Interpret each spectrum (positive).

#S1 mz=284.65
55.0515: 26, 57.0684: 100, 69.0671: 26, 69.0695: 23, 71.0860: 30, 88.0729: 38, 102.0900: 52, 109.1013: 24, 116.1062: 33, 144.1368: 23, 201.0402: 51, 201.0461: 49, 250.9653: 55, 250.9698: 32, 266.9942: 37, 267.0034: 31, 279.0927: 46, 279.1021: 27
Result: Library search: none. Formula: undetermined. Fragments with one fitting formula: 71.0860 C5H11+, 69.0695 C5H9+. RT 26.9 min.

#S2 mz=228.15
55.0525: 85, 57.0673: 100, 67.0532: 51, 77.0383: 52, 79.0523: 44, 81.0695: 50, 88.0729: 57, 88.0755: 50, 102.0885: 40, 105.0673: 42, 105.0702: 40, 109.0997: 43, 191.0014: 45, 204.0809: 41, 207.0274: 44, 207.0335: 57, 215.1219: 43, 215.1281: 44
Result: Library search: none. Formula: undetermined. Fragments with one fitting formula: 105.0702 C8H9+, 81.0695 C6H9+, 77.0383 C6H5+. RT 26.9 min.

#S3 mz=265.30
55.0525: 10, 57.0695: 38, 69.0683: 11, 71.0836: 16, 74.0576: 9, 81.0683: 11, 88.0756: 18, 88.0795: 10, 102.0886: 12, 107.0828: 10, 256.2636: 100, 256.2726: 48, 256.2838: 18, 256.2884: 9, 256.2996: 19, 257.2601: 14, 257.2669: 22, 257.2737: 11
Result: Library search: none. Formula: undetermined. Fragments with one fitting formula: 57.0695 C4H9+. RT 26.9 min.

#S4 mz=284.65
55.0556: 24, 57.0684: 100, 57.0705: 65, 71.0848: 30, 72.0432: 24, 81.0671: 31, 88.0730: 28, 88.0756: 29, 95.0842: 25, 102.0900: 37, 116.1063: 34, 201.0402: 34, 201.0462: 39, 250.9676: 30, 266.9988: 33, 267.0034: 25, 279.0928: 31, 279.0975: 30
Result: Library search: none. Formula: undetermined. RT 26.8 min.

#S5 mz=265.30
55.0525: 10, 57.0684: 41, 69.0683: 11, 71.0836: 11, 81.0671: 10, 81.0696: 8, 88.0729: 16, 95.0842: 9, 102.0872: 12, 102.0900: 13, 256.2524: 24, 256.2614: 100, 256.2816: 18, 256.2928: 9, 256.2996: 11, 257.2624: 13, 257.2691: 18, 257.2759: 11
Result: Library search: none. Formula: undetermined. RT 26.9 min.

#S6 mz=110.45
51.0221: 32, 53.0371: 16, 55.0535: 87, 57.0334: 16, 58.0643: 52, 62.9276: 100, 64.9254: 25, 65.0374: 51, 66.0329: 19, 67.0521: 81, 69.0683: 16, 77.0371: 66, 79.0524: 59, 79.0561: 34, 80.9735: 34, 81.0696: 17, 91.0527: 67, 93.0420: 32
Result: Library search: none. Formula: undetermined. RT 26.8 min.

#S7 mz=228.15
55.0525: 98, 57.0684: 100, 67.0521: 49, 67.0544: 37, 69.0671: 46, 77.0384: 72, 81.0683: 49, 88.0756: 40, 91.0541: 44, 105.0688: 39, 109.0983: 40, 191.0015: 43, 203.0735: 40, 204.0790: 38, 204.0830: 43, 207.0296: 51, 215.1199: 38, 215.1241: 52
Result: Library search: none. Formula: undetermined. Fragments with one fitting formula: 91.0541 C7H7+, 77.0384 C6H5+, 67.0544 C5H7+. RT 26.9 min.

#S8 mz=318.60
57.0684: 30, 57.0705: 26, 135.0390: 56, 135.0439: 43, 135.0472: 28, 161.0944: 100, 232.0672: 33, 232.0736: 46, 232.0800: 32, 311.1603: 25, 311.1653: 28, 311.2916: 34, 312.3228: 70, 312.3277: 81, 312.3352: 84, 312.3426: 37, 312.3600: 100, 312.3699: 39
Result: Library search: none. Formula: undetermined. RT 26.9 min.

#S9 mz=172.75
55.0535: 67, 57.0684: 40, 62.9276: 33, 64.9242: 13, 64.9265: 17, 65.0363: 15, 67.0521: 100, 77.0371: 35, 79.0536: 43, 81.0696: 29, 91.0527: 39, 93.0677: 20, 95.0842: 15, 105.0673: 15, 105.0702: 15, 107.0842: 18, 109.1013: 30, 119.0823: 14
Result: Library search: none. Formula: undetermined. RT 26.9 min.

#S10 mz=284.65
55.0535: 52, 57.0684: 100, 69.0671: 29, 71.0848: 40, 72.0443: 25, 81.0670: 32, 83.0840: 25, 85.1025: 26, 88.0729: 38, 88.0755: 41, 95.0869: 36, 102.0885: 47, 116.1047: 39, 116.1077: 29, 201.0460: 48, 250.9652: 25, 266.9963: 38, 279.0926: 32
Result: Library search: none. Formula: undetermined. Fragments with one fitting formula: 72.0443 C3H6NO+. RT 26.9 min.

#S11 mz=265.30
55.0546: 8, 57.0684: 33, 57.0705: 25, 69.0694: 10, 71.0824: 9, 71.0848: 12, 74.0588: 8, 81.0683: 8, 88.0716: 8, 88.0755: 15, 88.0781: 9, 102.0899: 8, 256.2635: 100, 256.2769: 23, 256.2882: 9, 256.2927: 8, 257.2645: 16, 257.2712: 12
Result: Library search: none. Formula: undetermined. Fragments with one fitting formula: 55.0546 C4H7+. RT 26.9 min.

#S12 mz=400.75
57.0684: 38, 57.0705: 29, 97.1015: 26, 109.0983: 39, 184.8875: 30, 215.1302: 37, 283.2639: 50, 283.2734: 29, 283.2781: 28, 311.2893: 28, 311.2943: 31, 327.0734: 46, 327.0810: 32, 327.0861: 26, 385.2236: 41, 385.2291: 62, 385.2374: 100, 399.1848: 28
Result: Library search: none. Formula: undetermined. Fragments with one fitting formula: 97.1015 C7H13+. RT 26.9 min.

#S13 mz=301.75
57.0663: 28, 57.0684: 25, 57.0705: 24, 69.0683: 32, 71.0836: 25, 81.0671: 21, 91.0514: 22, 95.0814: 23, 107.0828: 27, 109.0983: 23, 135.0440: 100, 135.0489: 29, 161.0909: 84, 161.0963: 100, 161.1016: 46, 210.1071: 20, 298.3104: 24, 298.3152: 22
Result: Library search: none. Formula: undetermined. RT 26.9 min.

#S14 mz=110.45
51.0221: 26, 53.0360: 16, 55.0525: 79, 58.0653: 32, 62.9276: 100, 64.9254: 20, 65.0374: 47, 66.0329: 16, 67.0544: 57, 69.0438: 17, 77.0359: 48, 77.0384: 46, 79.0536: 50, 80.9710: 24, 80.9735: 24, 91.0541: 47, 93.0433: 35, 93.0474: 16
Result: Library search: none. Formula: undetermined. RT 26.9 min.

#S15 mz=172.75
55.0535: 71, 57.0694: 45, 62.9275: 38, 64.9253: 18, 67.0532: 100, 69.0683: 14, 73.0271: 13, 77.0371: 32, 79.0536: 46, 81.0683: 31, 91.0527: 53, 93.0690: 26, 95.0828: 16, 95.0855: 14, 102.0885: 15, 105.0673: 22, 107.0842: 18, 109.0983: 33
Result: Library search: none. Formula: undetermined. RT 26.9 min.

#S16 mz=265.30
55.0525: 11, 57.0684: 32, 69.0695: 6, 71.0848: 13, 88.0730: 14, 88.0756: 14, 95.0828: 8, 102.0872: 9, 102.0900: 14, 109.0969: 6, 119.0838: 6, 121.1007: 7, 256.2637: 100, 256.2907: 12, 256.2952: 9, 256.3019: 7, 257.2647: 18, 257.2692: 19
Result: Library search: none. Formula: undetermined. RT 26.8 min.

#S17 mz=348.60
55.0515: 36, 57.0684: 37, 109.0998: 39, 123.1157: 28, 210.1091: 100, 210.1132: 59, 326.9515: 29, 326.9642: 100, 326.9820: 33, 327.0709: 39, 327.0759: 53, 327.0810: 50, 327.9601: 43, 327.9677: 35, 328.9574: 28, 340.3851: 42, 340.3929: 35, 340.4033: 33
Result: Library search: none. Formula: undetermined. RT 26.9 min.

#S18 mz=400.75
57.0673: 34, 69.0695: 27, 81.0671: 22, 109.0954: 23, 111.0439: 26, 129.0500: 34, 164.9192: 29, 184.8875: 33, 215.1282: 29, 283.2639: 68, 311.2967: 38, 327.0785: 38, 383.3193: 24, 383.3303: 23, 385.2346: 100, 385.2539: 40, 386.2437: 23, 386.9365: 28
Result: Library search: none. Formula: undetermined. Fragments with one fitting formula: 111.0439 C6H7O2+, 69.0695 C5H9+. RT 26.9 min.

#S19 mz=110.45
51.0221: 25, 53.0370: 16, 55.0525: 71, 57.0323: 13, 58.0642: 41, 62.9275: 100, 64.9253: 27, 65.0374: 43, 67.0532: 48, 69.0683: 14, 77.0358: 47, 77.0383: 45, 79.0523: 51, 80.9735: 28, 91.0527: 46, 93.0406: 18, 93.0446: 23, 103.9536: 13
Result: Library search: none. Formula: undetermined. RT 26.9 min.

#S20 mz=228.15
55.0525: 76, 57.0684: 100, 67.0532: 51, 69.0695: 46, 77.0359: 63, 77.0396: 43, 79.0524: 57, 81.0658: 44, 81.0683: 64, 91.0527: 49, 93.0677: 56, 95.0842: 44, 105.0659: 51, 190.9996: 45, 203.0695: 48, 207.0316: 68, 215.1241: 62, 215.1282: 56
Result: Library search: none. Formula: undetermined. Fragments with one fitting formula: 69.0695 C5H9+. RT 26.9 min.

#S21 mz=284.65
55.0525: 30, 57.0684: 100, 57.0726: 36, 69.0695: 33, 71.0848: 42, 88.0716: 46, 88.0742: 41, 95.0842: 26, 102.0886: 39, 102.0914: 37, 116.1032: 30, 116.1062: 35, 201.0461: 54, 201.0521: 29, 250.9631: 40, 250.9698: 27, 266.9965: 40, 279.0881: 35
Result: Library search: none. Formula: undetermined. Fragments with one fitting formula: 69.0695 C5H9+. RT 26.9 min.

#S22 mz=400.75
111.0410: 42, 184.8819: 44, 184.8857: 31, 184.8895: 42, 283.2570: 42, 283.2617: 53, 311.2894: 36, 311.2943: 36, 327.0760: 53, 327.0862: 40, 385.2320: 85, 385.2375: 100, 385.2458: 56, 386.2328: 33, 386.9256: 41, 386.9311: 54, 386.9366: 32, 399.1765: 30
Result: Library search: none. Formula: undetermined. RT 26.8 min.

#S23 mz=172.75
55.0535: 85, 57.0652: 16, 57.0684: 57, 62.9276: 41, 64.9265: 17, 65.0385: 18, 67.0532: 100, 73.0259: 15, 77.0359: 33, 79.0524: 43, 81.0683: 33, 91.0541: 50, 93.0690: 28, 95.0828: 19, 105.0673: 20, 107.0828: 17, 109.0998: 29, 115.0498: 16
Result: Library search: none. Formula: undetermined. RT 26.9 min.

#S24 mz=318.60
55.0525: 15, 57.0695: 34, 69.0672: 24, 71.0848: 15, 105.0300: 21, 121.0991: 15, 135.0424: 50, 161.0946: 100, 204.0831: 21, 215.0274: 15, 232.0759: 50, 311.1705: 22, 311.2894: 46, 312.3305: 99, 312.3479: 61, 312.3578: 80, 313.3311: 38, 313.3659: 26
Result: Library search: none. Formula: undetermined. Fragments with one fitting formula: 57.0695 C4H9+. RT 26.8 min.

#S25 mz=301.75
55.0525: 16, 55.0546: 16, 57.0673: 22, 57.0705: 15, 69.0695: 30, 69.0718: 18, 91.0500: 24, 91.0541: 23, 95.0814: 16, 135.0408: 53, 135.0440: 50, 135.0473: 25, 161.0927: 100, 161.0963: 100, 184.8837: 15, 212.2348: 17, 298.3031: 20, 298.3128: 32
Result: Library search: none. Formula: undetermined. Fragments with one fitting formula: 91.0541 C7H7+, 69.0695 C5H9+, 55.0546 C4H7+. RT 26.9 min.

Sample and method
Organism listed for the study: Water
Study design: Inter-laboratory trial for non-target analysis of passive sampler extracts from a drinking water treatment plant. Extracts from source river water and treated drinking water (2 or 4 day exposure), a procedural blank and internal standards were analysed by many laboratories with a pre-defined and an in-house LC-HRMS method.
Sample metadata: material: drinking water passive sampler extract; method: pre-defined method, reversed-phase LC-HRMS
Tags: Network
